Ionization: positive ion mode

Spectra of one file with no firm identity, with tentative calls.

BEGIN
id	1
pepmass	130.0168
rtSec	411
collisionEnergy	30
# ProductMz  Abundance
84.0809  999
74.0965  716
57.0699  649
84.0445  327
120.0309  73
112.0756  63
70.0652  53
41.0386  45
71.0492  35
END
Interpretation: Unassigned.

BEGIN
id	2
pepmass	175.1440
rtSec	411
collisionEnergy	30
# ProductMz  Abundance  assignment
84.0809  999  C5H10N+ (C3H9NO2 lost)
175.1438  956  precursor
130.0863  498  C6H12NO2+ (C2H7N lost)
115.0582  241
70.0652  236  C4H8N+
130.1227  169  C7H16NO+ (CH3NO lost)
114.0547  114
71.0686  101
60.0557  98
130.0649  86
130.0972  72
144.0807  71
112.0754  71  C6H10NO+ (C2H9NO lost)
116.0704  65  C5H10NO2+ (C3H9N lost)
119.0852  55
148.0867  45
72.0524  45
END
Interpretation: C8H19N2O2+; most likely C8H18N2O2 as [M+H]+. No structure assigned. Confidence 0.74.
Ranked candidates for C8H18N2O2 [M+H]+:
  N6,N6-Dimethyllysine, CN(C)CCCCC(N)C(=O)O: 0.35
  2-amino-6-(ethylamino)hexanoic acid, CCNCCCCC(N)C(=O)O: 0.05
  other: 0.60

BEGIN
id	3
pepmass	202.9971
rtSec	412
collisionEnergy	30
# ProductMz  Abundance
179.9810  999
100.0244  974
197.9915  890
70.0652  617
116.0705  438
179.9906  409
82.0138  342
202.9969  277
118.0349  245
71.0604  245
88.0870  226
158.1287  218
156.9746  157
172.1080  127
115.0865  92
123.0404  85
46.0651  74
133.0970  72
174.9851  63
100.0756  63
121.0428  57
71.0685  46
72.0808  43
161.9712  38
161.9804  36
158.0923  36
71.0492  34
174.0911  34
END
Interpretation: No confident match or formula.

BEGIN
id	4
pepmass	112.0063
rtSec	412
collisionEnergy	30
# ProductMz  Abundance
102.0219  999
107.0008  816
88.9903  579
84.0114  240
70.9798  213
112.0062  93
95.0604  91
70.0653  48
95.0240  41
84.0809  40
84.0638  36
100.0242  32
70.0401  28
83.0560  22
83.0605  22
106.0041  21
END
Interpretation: Likely calcium adduct ion: CaC3H6NO+. Confidence 0.65.

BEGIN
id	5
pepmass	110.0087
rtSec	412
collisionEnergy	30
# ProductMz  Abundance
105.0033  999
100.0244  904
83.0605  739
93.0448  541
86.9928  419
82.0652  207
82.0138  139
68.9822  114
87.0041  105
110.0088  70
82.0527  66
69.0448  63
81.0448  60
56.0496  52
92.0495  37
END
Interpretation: Likely magnesium adduct ion: MgC3H4NO2+. Confidence 0.80.

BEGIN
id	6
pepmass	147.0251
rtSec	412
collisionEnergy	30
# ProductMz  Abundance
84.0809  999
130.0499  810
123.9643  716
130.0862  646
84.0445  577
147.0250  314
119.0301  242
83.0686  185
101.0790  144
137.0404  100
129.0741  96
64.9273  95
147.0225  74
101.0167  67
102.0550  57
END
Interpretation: Precursor loses CO to 119.0301.

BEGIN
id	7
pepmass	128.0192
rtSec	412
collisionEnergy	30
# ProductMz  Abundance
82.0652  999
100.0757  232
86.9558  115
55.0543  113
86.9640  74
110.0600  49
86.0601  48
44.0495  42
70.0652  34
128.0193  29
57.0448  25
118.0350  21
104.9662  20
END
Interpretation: Unassigned.

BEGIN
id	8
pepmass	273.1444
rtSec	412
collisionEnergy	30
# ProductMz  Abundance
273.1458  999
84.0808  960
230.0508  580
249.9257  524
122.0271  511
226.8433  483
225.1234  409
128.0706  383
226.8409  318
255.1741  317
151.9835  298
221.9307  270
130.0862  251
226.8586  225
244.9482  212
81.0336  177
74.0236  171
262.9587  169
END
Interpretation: Best ion formula, uncertain: C12H21N2O5+.

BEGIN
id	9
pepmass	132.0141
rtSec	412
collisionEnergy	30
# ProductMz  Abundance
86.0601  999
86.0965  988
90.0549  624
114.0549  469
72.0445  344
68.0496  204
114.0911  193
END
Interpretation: No annotation.

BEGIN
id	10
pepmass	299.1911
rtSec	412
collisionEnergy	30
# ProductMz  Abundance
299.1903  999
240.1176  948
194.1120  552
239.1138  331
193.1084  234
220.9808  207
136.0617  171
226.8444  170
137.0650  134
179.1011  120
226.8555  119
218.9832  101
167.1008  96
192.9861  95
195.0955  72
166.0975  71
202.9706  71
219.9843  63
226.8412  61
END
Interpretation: Best ion formula, uncertain: C13H24N5O3+. The selected precursor is its M+1 isotope peak.

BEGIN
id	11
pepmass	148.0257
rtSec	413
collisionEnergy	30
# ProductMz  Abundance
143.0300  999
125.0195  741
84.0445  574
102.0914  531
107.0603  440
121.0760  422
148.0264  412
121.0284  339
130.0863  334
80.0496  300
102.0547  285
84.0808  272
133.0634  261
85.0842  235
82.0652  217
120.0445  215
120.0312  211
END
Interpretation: Precursor loses CO to 120.0312. By mass alone: 84.0445 C4H6NO+. Commonly read as 84.0445 (glutamate or glutamine fragment), though other structures fit.

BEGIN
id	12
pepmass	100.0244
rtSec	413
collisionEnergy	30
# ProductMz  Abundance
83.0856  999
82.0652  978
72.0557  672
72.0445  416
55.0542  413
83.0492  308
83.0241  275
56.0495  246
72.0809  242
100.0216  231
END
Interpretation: Unassigned.

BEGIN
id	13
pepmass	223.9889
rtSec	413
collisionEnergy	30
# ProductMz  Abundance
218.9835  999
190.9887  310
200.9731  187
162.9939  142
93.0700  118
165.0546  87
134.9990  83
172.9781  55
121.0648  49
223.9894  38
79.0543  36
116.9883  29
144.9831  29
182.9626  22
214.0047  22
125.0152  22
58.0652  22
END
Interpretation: Likely metal adduct ion. Confidence 0.58.

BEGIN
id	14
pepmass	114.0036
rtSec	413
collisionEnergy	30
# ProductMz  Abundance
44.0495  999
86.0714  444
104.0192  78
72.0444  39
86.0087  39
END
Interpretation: Not annotated.

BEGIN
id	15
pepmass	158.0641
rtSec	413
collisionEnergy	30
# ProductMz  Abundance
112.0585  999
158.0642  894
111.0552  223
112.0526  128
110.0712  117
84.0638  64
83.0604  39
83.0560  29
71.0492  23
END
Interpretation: Composition C6H9N2O3+; not identified further. The selected precursor is its M+1 isotope peak.

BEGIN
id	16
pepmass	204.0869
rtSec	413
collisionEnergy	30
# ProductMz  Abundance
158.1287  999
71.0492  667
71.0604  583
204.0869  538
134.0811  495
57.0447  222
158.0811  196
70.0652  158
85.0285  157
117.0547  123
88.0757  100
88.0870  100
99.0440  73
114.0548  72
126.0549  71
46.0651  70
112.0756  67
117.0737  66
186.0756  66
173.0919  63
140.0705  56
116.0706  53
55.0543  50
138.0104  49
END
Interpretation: Precursor loses CH2O2 to 158.0811. By mass alone: 158.0811 C7H12NO3+, 140.0705 C7H10NO2+, 134.0811 C5H12NO3+, 126.0549 C6H8NO2+, 117.0547 C5H9O3+, 116.0706 C5H10NO2+, 114.0548 C5H8NO2+, 112.0756 C6H10NO+, 99.0440 C5H7O2+, 88.0870 C3H10N3+, 88.0757 C4H10NO+, 85.0285 C4H5O2+, 71.0604 C3H7N2+, 71.0492 C4H7O+, 70.0652 C4H8N+, 57.0447 C2H5N2+, 46.0651 C2H8N+. Commonly read as 70.0652 (proline immonium), though other structures fit.

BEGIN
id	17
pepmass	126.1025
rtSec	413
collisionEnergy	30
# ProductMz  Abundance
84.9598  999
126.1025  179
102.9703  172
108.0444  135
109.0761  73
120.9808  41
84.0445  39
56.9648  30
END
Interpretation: Composition C6H12N3+; not identified further. May be an in-source fragment.

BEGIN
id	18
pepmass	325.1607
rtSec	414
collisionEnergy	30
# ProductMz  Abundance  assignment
325.1604  999  precursor
163.1077  942  C6H15N2O3+
128.0705  756  C6H10NO2+
82.0652  322  C5H8N+
145.0971  264  C6H13N2O2+
100.0757  212  C5H10NO+
307.1500  115  C12H23N2O7+ (H2O lost)
146.0811  113  C6H12NO3+
226.8428  91
84.0809  72  C5H10N+
289.1392  70  C12H21N2O6+ (2 H2O lost)
144.0656  67  C6H10NO3+
85.0285  60  C4H5O2+
241.1181  59  C11H17N2O4+ (CH8O4 lost)
205.1181  56  C8H17N2O4+
226.8585  51
169.0971  49  C8H13N2O2+
74.0237  48  C2H4NO2+
226.8458  46
127.0865  43  C6H11N2O+
271.1289  38
61.0285  37
114.0549  37
91.0390  37
56.0496  33
97.0285  28
99.0916  27
301.9902  26
END
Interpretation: [M+H]+ of C12H24N2O8; probably 5-(beta-galactosyloxy)-lysine, NCC(CCC(N)C(=O)O)OC1OC(CO)C(O)C(O)C1O or a near isomer. Confidence 0.72.
Ranked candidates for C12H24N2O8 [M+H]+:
  5-(beta-galactosyloxy)-lysine, NCC(CCC(N)C(=O)O)OC1OC(CO)C(O)C(O)C1O: 0.72
  Galactosylhydroxylysine, NCCCCC(C(=O)O)N(O)C1OC(CO)C(O)C(O)C1O: 0.04
  other: 0.24

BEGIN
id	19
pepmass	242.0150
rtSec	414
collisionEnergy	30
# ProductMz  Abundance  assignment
242.0150  999  precursor
78.9671  786  CH3S2+
120.0113  758  C3H6NO2S+
152.9675  588  C3H5O3S2+ (C3H7NO2 lost)
90.9671  435  C2H3S2+
74.0060  366  C2H4NS+
224.9885  353  C6H9O5S2+ (NH3 lost)
74.0237  273  C2H4NO2+
200.0817  251
151.9834  227  C3H6NO2S2+ (C3H6O3 lost)
121.0148  174
134.9569  167  C3H3O2S2+
182.0713  167
152.9878  159
218.9836  139
124.9725  137  C2H5O2S2+
196.0968  126
196.0096  125  C5H10NO3S2+ (CH2O2 lost)
122.0269  122  C3H8NO2S+
106.9620  116  C2H3OS2+
226.8487  114
226.8527  100
196.0603  96
123.0306  93  C4H11S2+
226.8432  79
75.0270  74
74.9900  65  C2H3OS+
73.0284  59  C3H5O2+
END
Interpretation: Likely 3-Mercaptolactate-cysteine disulfide, NC(CSSCC(O)C(=O)O)C(=O)O (C6H11NO5S2, [M+H]+). Class: Carboxylic acids and derivatives. Confidence 0.71.
Ranked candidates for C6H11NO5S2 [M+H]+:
  3-Mercaptolactate-cysteine disulfide, NC(CSSCC(O)C(=O)O)C(=O)O: 0.71
  other: 0.29
